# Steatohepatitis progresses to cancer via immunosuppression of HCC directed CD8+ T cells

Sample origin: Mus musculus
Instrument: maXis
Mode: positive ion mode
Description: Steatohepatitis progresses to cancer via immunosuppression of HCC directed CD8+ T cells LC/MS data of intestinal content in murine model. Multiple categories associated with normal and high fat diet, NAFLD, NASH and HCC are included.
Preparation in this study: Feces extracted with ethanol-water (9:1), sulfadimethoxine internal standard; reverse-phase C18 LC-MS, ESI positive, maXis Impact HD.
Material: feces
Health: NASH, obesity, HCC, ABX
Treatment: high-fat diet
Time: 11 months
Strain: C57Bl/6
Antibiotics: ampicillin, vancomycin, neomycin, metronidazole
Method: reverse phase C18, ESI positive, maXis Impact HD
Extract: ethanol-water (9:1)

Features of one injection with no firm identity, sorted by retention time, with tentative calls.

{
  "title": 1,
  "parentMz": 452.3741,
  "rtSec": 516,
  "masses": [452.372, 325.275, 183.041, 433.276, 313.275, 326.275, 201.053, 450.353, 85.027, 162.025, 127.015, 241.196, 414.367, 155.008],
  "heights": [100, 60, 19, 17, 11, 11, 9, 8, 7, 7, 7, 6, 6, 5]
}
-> Ion formula probably C27H50NO4+. This scan alone may not settle the call.

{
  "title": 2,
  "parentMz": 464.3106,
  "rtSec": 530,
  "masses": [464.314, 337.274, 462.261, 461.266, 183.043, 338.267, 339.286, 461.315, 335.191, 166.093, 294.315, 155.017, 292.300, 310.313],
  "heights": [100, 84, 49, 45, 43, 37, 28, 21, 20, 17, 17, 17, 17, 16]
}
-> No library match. No formula scored well.

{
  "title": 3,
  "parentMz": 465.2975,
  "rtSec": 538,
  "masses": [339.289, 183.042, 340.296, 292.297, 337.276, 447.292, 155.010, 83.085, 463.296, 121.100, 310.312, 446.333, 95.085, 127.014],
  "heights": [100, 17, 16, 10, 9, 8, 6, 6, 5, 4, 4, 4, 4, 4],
  "ann": ["C21H39O3+ (loss of C2H7O4P)", "C5H12O5P+", "", "", "", "", "C3H8O5P+", "C6H11+", "", "", "", "", "", ""]
}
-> C23H46O7P+; most likely C23H45O7P as [M+H]+. No structure assigned. This scan alone may not settle the call. Confidence 0.75.
Possible structures for C23H45O7P [M+H]+ (probability): CCCCCCCCC=CCCCCCCCC(=O)OCC(O)COP(=O)(O)OCC: 0.27; CCCCCCCCC=CCCCCCCCC(=O)OCC(O)COP(=O)(OC)OC: 0.21; none of these: 0.52

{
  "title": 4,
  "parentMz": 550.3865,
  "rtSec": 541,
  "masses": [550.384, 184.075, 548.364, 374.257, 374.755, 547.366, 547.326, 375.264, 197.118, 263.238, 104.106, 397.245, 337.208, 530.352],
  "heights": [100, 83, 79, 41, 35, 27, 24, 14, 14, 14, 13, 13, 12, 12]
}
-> Tentatively the lipid LPC 20:1 or its isomer PC O-20:1 (C28H56NO7P, [M+H]+).

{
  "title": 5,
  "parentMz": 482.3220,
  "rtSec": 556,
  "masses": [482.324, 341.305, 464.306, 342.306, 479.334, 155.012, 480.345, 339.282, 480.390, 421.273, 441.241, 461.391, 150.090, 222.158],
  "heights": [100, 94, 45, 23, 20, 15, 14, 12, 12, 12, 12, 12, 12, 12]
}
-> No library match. No formula scored well.

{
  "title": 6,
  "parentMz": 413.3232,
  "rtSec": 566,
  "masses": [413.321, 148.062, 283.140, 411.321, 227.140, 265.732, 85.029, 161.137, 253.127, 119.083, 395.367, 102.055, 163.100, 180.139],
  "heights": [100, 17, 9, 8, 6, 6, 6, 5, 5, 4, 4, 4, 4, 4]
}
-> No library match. No formula scored well. Low-mass fragments fit 148.062 C6H6N5+, 102.055 C4H8NO2+, 85.029 C4H5O2+.

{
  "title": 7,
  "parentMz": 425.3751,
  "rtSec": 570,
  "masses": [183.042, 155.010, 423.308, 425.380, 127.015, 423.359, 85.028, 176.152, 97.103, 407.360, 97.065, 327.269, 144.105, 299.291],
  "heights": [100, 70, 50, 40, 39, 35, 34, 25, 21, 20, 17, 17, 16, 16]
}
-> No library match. No formula scored well. Low-mass fragments fit 97.065 C6H9O+.

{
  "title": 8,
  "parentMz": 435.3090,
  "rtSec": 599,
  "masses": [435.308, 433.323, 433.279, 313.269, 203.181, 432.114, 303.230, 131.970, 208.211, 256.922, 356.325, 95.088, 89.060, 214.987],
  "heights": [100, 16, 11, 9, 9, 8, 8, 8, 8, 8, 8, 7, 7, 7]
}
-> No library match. No formula scored well. Low-mass fragments fit 89.060 C4H9O2+.

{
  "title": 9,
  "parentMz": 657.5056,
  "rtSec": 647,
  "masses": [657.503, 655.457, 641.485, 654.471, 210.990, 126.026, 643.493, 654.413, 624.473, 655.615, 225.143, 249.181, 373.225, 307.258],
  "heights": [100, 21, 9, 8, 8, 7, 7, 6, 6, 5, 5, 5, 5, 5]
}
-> Composition C39H70NaO6+; not identified further. Another ion of the same compound would help confirm this.

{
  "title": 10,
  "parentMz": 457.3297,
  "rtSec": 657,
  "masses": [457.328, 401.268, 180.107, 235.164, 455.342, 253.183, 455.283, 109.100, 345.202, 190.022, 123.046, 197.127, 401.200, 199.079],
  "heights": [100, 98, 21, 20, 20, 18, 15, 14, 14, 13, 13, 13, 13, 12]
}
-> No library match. No formula scored well. Precursor loses C4H8 to 401.268.

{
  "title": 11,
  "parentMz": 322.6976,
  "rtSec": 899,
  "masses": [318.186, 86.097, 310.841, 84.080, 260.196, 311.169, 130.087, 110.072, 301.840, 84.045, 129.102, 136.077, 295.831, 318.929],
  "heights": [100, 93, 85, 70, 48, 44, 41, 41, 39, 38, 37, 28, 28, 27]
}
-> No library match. No formula scored well. Low-mass fragments fit 86.097 C5H12N+.

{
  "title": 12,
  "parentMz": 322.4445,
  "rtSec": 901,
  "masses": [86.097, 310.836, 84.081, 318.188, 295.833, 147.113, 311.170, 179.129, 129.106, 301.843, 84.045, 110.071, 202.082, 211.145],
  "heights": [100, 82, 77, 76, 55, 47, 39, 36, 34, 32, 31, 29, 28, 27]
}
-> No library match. No formula scored well. Low-mass fragments fit 84.081 C5H10N+, 84.045 C4H6NO+.
